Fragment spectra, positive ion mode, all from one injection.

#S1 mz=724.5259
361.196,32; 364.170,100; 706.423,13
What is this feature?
Best ion formula, uncertain: C41H75NO7P+. tR 20.2 min.

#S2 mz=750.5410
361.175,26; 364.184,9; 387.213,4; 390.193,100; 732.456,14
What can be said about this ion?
Best ion formula, uncertain: C43H77NO7P+. A better scan would help confirm this. tR 20.4 min.

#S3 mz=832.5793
146.982,44 [C2H5NaO4P+]; 341.305,8 [C21H41O3+]; 489.238,5 [C25H39NaO6P+]; 627.535,17 [C41H71O4+]; 649.517,100; 773.509,16 [C43H75NaO8P+]
Best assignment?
Tentatively the lipid PC 38:4 (C46H84NO8P, [M+Na]+). (p = 0.50). tR 20.7 min.

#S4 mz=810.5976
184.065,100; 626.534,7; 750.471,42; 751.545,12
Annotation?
Best ion formula, uncertain: C46H85NO8P+. (p = 0.83). tR 20.8 min.

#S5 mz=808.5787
146.982,93 [C2H5NaO4P+]; 465.237,6 [C23H39NaO6P+]; 603.534,44; 625.516,100; 749.508,32 [C41H75NaO8P+]; 808.582,12 [C44H84NNaO8P+ (precursor)]
What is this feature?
Best ion formula, uncertain: C44H84NNaO8P+. (p = 0.64). tR 20.9 min.

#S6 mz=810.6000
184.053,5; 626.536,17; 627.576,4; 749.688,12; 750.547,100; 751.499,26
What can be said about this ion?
Best ion formula, uncertain: C46H85NO8P+. tR 20.9 min.

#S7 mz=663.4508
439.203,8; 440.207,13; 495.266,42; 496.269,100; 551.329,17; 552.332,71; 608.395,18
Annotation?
[M+H]+ of C42H63O4P, probably Tris(2,4-di-tert-butylphenyl)phosphate, CC(C)(C)c1ccc(OP(=O)(Oc2ccc(C(C)(C)C)cc2C(C)(C)C)Oc2ccc(C(C)(C)C)cc2C(C)(C)C)c(C(C)(C)C)c1. tR 21.0 min.

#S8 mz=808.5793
146.982,100 [C2H5NaO4P+]; 184.073,12; 465.237,7 [C23H39NaO6P+]; 603.534,53; 625.516,96; 749.508,24 [C41H75NaO8P+]; 808.582,9 [C44H84NNaO8P+ (precursor)]
Annotation?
C44H84NNaO8P+; most likely C44H84NO8P as [M+Na]+. No structure assigned. Likely class: Glycerophospholipids. (p = 0.70). tR 21.1 min.

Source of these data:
Species: Homo sapiens
Mass spectrometer: LTQ Velos ETD
Material: blood plasma
Clinical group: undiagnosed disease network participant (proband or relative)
Method: LC-MS/MS lipidomics, positive mode
Study: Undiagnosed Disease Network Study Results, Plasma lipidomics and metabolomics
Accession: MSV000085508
